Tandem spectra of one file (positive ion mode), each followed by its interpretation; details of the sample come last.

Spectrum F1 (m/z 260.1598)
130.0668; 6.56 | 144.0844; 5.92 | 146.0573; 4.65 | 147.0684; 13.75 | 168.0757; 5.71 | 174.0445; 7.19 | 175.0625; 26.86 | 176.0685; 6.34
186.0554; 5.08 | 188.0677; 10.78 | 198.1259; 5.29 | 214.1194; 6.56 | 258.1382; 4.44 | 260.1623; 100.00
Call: Probably not a sample metabolite as such: calcium adduct ion, CaC14H24N2+. It comes off at 8.0 min.

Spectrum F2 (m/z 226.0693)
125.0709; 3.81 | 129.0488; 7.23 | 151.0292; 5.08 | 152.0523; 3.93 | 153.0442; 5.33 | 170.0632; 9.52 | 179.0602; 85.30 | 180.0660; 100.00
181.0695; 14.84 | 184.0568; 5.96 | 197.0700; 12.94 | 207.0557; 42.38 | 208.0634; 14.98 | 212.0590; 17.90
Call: [M+H]+ of C13H8N2O2: phenazine-1-carboxylic acid, O=C(O)c1cccc2nc3ccccc3nc12. Likely class: Diazanaphthalenes. What was isolated is the M+1 isotope of that ion. It comes off at 3.5 min.

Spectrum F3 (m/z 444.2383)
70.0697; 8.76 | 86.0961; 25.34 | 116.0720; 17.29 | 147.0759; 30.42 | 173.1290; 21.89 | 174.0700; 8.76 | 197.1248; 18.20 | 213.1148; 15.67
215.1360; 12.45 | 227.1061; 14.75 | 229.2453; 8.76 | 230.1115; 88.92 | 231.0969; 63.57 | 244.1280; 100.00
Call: Ion formula probably C25H34NO6+. This spectrum alone may not be enough to confirm it. It comes off at 1.9 min.
Peak formulas, by exact mass: 227.1061 = C15H15O2+

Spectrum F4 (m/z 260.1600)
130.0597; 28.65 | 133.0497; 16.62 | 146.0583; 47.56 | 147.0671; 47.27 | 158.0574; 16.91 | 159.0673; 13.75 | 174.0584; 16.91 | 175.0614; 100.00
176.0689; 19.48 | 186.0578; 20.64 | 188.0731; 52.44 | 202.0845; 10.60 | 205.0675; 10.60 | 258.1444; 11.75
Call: Probably not a sample metabolite as such: calcium adduct ion, CaC14H24N2+. It comes off at 4.7 min.

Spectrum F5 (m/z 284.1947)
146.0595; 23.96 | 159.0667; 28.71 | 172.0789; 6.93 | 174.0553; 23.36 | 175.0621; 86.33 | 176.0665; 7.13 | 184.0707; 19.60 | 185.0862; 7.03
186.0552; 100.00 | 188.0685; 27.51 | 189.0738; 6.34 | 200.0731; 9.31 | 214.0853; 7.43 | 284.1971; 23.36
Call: Probably not a sample metabolite as such: calcium adduct ion, CaC13H30N3O+. It comes off at 4.7 min.

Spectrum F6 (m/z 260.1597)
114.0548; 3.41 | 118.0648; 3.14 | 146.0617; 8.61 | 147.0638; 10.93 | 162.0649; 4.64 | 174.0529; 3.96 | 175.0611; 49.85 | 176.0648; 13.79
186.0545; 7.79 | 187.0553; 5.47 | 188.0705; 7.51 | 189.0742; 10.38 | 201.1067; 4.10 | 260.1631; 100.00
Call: Probably not a sample metabolite as such: calcium adduct ion, CaC14H24N2+. It comes off at 5.0 min.

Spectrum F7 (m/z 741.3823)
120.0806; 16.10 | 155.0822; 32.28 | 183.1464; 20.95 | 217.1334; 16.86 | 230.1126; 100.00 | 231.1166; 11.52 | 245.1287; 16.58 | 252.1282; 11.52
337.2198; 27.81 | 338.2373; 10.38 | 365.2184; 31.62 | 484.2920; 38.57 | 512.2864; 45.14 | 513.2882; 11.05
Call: Ion formula probably C37H53N6O10+. Another ion of the same compound would help confirm this. It comes off at 2.7 min.
Peak formulas, by exact mass: 120.0806 = C8H10N+; 155.0822 = C7H11N2O2+; 217.1334 = C13H17N2O+; 230.1126 = C9H16N3O4+; 245.1287 = C14H17N2O2+; 252.1282 = C7H18N5O5+

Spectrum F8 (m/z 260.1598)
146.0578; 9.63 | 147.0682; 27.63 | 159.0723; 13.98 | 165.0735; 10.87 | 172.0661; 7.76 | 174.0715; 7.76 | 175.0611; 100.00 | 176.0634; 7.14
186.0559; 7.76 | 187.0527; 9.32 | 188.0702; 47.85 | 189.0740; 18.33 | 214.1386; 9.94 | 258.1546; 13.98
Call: Probably not a sample metabolite as such: calcium adduct ion, CaC14H24N2+. It comes off at 4.9 min.

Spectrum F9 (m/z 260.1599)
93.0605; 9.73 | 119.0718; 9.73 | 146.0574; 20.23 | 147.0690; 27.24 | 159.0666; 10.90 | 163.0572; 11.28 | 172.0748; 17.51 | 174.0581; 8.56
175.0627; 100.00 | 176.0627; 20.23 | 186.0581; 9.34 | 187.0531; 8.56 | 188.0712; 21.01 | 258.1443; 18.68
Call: Probably not a sample metabolite as such: calcium adduct ion, CaC14H24N2+. It comes off at 8.2 min.

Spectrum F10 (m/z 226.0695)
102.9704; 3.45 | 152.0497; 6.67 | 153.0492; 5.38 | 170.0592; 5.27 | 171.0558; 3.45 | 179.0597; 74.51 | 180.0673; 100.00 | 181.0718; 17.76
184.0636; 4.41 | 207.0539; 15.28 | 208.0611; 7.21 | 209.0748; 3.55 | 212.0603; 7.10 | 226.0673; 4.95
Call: [M+H]+ of C13H8N2O2, probably phenazine-1-carboxylic acid, O=C(O)c1cccc2nc3ccccc3nc12. What was isolated is the M+1 isotope of that ion. It comes off at 3.6 min.

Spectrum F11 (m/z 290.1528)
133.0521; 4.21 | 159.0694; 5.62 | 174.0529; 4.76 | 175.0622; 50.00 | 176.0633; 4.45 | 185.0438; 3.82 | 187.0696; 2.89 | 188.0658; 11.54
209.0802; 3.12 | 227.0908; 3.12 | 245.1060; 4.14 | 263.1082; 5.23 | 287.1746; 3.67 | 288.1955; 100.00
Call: Probably not a sample metabolite as such: calcium adduct ion, CaC13H29NOCl+. It comes off at 5.3 min.

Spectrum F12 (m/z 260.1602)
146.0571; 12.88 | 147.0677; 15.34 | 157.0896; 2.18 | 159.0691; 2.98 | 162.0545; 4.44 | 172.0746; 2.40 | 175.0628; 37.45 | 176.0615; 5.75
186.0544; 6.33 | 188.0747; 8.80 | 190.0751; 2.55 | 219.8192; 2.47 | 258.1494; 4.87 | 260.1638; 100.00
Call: Probably not a sample metabolite as such: calcium adduct ion, CaC14H24N2+. It comes off at 7.4 min.

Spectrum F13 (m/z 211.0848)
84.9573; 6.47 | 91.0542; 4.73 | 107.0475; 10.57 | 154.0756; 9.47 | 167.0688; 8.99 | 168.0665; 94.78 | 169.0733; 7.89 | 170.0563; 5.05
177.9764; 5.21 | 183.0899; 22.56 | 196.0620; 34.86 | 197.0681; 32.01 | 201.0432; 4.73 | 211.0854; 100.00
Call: [M+H]+ of C13H10N2O, probably Pyocyanin, C[n+]1c2ccccc2nc2c([O-])cccc21. It comes off at 1.9 min.
Peak formulas, by exact mass: 91.0542 = C7H7+; 107.0475 = C7H7O+; 183.0899 = C12H11N2+; 211.0854 = C13H11N2O+ (precursor)
Structure candidates for C13H10N2O [M+H]+, most likely first: 86% Pyocyanin, C[n+]1c2ccccc2nc2c([O-])cccc21; 14% none of these

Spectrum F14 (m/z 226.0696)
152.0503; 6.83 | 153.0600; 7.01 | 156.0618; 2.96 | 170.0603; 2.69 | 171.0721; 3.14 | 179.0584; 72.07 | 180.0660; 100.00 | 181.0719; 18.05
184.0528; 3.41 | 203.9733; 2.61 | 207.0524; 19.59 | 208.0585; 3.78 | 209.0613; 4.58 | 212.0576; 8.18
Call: Composition C13H9N2O2+; not identified further. What was isolated is the M+1 isotope of that ion. It comes off at 3.6 min.

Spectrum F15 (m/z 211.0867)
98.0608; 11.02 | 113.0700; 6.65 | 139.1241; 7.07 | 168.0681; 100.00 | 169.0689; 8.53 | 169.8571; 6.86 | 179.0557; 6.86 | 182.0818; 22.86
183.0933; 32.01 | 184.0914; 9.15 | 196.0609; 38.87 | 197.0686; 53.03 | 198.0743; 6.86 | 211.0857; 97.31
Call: [M+H]+ of C13H10N2O, probably Pyocyanin, C[n+]1c2ccccc2nc2c([O-])cccc21. Likely class: Diazanaphthalenes. It comes off at 2.0 min.
Peak formulas, by exact mass: 183.0933 = C12H11N2+; 197.0686 = C12H9N2O+; 211.0857 = C13H11N2O+ (precursor)
Structure candidates for C13H10N2O [M+H]+, most likely first: 86% Pyocyanin, C[n+]1c2ccccc2nc2c([O-])cccc21; 14% none of these

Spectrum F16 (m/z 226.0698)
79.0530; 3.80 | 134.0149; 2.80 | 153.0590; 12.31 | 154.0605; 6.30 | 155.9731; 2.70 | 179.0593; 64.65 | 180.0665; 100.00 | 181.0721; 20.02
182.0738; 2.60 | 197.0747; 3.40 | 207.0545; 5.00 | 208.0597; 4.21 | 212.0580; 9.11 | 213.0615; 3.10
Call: [M+H]+ of C13H8N2O2, probably phenazine-1-carboxylic acid, O=C(O)c1cccc2nc3ccccc3nc12. Likely class: Diazanaphthalenes. What was isolated is the M+1 isotope of that ion. It comes off at 3.8 min.

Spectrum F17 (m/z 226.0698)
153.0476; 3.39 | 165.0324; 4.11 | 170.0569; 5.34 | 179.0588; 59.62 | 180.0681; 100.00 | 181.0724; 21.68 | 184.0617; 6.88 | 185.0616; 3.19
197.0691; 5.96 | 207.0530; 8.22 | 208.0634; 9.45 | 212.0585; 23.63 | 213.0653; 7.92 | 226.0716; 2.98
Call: [M+H]+ of C13H8N2O2, probably phenazine-1-carboxylic acid, O=C(O)c1cccc2nc3ccccc3nc12. Likely class: Diazanaphthalenes. What was isolated is the M+1 isotope of that ion. It comes off at 3.7 min.

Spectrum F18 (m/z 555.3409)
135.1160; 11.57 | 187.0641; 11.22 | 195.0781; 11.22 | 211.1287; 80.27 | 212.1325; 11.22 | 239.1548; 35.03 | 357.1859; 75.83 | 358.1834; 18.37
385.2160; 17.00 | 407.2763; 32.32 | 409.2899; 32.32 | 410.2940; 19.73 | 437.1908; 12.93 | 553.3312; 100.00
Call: Ion formula probably C28H50NaO9+. What was isolated is the M+2 isotope of that ion. It comes off at 5.7 min.

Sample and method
Species: Pseudomonas aeruginosa
Acquired on: microTOF LC
Extract: ethyl acetate/methanol
Genotype: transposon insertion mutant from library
Strain: PA14
Study: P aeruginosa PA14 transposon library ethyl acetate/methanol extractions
Tags: proteomics
